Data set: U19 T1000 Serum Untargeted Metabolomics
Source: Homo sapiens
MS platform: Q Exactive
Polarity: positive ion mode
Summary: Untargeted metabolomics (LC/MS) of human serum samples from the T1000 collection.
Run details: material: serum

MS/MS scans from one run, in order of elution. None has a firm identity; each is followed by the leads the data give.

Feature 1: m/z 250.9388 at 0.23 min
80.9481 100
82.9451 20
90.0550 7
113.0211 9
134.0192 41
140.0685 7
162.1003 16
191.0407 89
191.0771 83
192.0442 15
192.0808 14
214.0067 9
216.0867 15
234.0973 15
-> Reads as inorganic or metal-containing ion. This scan alone may not settle the call. (p = 0.78)

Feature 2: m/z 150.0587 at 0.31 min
56.0500 92 C3H6N+ loss of C2H6O2S
61.0111 31 C2H5S+ loss of C3H7NO2
62.9822 18
82.0140 14
82.9451 41
100.0245 41
102.0552 29 C4H8NO2+ loss of CH4S
104.0530 98 C4H10NS+ loss of CH2O2
105.0036 15
110.0090 21
120.0035 18
128.0195 100
133.0321 71 C5H9O2S+ loss of NH3
150.0589 12 precursor
-> Best structure, with high confidence: Methionine, CSCCC(N)C(=O)O (C5H11NO2S, [M+H]+). Likely class: Carboxylic acids and derivatives. (p = 0.94).
Structure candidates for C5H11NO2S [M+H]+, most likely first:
  Methionine, CSCCC(N)C(=O)O (94%)
  something else (6%)

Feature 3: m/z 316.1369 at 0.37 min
80.9481 11
82.9451 6
135.0032 11
136.0485 7
143.0318 23 C4H8NaO4+
154.0841 8 C6H13NNaO2+
184.9801 4
196.0950 29 C8H15NNaO3+
201.0613 7
202.0697 4 C6H13NNaO5+
236.1259 7 C11H19NNaO3+ loss of CH4O4
280.1155 4
298.1264 5 C12H21NNaO6+ loss of H2O
316.1370 100 precursor
-> [M+Na]+ of C12H23NO7; probably CC(C)CC(NC(C=O)C(O)C(O)C(O)CO)C(=O)O or a near isomer. Likely class: Carboxylic acids and derivatives. (p = 0.75).
Structure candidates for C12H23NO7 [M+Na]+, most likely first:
  CC(C)CC(NC(C=O)C(O)C(O)C(O)CO)C(=O)O (24%)
  CCC(C)C(NC(C=O)C(O)C(O)C(O)CO)C(=O)O (in silico) (4%)
  something else (72%)

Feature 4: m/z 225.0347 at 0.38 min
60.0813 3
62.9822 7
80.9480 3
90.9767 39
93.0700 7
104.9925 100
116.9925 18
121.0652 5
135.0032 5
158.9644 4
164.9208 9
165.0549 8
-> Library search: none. Formula candidates: C7H14O4PS+, score 0.20. Small ions: 121.0652 C8H9O+, 93.0700 C7H9+.

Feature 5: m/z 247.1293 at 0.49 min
72.0811 100 C4H10N+
80.9480 13
84.0446 42 C4H6NO+
118.0865 88 C5H12NO2+
124.0871 8
129.0037 16
130.0501 16 C5H8NO3+
135.0031 7 C2H3N2O5+
143.0193 14
147.0141 12
184.0971 22 C9H14NO3+ loss of CH5NO2
189.0250 21
230.1026 9 C10H16NO5+ loss of NH3
247.1293 23 precursor
-> [M+H]+ of C10H18N2O5; best candidate, uncertain: gamma-glutamylvaline, CC(C)C(NC(=O)CCC(N)C(=O)O)C(=O)O. Likely class: Carboxylic acids and derivatives. (p = 0.68).
Structure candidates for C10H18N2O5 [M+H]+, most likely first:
  gamma-glutamylvaline, CC(C)C(NC(=O)CCC(N)C(=O)O)C(=O)O (68%)
  2-amino-5-[[(1S)-1-carboxybutyl]amino]-5-oxopentanoic acid, CCCC(NC(=O)CCC(N)C(=O)O)C(=O)O (4%)
  something else (28%)

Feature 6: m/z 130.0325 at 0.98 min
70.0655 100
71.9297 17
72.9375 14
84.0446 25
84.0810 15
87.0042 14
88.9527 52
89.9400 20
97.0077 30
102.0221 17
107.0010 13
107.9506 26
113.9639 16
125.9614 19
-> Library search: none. No confident formula. Small ions: 84.0446 C4H6NO+, 70.0655 C4H8N+. Often a marker: 84.0446 (glutamate or glutamine fragment), 70.0655 (proline immonium); isomers are possible.

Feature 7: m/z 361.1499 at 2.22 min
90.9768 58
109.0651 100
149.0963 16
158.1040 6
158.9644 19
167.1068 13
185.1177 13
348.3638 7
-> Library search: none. No confident formula. Mass differences fit C6H8O6 to 185.1177. Small ions: 149.0963 C10H13O+, 109.0651 C7H9O+.

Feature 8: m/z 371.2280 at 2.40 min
50.9667 4
69.9240 5
84.0550 5
89.0599 100 C4H9O2+ from *CCOCCO
90.9767 13
91.8918 6
103.0392 9 C4H7O3+
133.0863 48 C6H13O3+ from *CCOCCOCCO
184.7926 5
236.7348 5
246.8359 6
-> [M+H]+ of C16H34O9, probably Octaethylene glycol, OCCOCCOCCOCCOCCOCCOCCOCCO. Likely class: Organooxygen compounds. (p = 0.78).
Structure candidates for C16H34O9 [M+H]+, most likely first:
  Octaethylene glycol, OCCOCCOCCOCCOCCOCCOCCOCCO (78%)
  something else (22%)

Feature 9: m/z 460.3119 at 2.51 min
74.0168 4
74.0813 6
86.0695 4
89.0598 100 C4H9O2+
91.8900 6
91.8925 7
91.9112 6
133.0862 65 C6H13O3+
177.1126 15 C8H17O4+
246.1261 5
314.8366 5
315.9010 5
324.3987 6
415.2552 15 C18H39O10+ loss of C2H7N
-> [M+NH4]+ of C20H42O10; best candidate, uncertain: PEG-10EO, CCOCCOCCOCCOCCOCCOCCOCCOCCOCCO. Likely class: Organooxygen compounds. (p = 0.51).
Structure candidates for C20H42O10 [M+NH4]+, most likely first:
  PEG-10EO, CCOCCOCCOCCOCCOCCOCCOCCOCCOCCO (51%)
  something else (49%)

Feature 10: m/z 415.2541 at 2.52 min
80.9481 8
87.0444 15 C4H7O2+
89.0598 100 C4H9O2+ from *CCOCCO
90.0631 6
90.9768 6
93.8695 5
103.0391 74 C4H7O3+
131.0708 5 C6H11O3+
133.0863 50 C6H13O3+ from *CCOCCOCCO
147.0658 11 C6H11O4+
163.0965 5 C7H15O4+ from *COCCOCCOCCO
177.1127 9 C8H17O4+ from *CCOCCOCCOCCO
255.8021 4
350.9666 4
-> [M+H]+ of C18H38O10, probably Nonaethylene glycol, OCCOCCOCCOCCOCCOCCOCCOCCOCCO. Likely class: Organooxygen compounds. (p = 0.80).
Structure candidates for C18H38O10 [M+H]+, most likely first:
  Nonaethylene glycol, OCCOCCOCCOCCOCCOCCOCCOCCOCCO (80%)
  something else (20%)

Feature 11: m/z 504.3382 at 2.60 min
87.0442 8 C4H7O2+
89.0598 100 C4H9O2+
90.0632 5
91.8902 3
91.8926 3
133.0863 76 C6H13O3+
134.0895 6
177.1124 19 C8H17O4+
459.2805 7 C20H43O11+ loss of C2H7N
-> [M+NH4]+ of C22H46O11; best candidate, uncertain: CCOCCOCCOCCOCCOCCOCCOCCOCCOCCOCCO. Likely class: Organooxygen compounds. (p = 0.63).
Structure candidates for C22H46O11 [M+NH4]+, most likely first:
  CCOCCOCCOCCOCCOCCOCCOCCOCCOCCOCCO (63%)
  OCCOCCOCCOCCOCCCCOCCOCCOCCOCCOCCO (3%)
  something else (34%)

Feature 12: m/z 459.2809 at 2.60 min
59.0497 4
87.0443 15 C4H7O2+
89.0598 83 C4H9O2+ from *CCOCCO
102.0913 4
103.0391 100 C4H7O3+
103.0756 9 C5H11O2+
123.1171 6 C9H15+
133.0863 43 C6H13O3+ from *CCOCCOCCO
134.0896 3
147.0654 11 C6H11O4+
159.0654 8 C7H11O4+
177.1125 8 C8H17O4+ from *CCOCCOCCOCCO
216.1234 23
235.1180 5 C10H19O6+
-> [M+H]+ of C20H42O11, probably decaethylene glycol, OCCOCCOCCOCCOCCOCCOCCOCCOCCOCCO. Likely class: Organooxygen compounds. (p = 0.77).
Structure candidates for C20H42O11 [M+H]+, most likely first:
  decaethylene glycol, OCCOCCOCCOCCOCCOCCOCCOCCOCCOCCO (77%)
  something else (23%)

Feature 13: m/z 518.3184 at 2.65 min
87.0442 9 C4H7O2+
89.0598 100 C4H9O2+
133.0862 58 C6H13O3+
177.1124 11 C8H17O4+
-> Ion C22H48NO12+, likely [M+NH4]+ of C22H44O12; structure open. (p = 0.85).
Structure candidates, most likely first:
  COC(=O)CCOCCOCCOCCOCCOCCOCCOCCOCCOCCO as [M+NH4]+ (23%)
  NOCCOCCOCCOCCOCCOCCOCCOCCOCCOCCOCCO as [M+H]+ (22%)
  something else (55%)

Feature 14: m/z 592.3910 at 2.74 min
87.0443 13 C4H7O2+
89.0599 100 C4H9O2+
121.9151 4
131.0708 6 C6H11O3+
133.0863 65 C6H13O3+
134.0896 4
136.1081 4
136.9614 4
177.1125 16 C8H17O4+
191.1068 10 C12H15O2+
192.1087 5
333.9556 4
373.4491 4
573.7693 5
-> Ion C26H58NO13+, likely [M+NH4]+ of C26H54O13; structure open. Likely class: Organooxygen compounds. (p = 0.74).
Structure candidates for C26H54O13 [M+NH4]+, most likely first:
  CCOCCOCCOCCOCCOCCOCCOCCOCCOCCOCCOCCOCCO (30%)
  OCCOCCOCCOCCOCCOCCCCOCCOCCOCCOCCOCCOCCO (5%)
  something else (65%)

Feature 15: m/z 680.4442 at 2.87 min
87.0442 17 C4H7O2+
89.0598 100 C4H9O2+
90.0632 10
133.0863 54 C6H13O3+
134.0896 6
177.1124 8 C8H17O4+
200.1416 3
226.7800 4
308.9279 3
330.1703 3
499.5643 3
572.8751 3
617.1573 3
-> [M+NH4]+ of C30H62O15; a weak lead is OCCOCCOCCOCCOCCOCCOCCCCOCCOCCOCCOCCOCCOCCOCCO or something close to it. Likely class: Organooxygen compounds. (p = 0.52).
Structure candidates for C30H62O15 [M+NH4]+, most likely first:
  CCOCCOCCOCCOCCOCCOCCOCCOCCOCCOCCOCCOCCOCCOCCO (30%)
  OCCOCCOCCOCCOCCOCCOCCCCOCCOCCOCCOCCOCCOCCOCCO (17%)
  something else (53%)
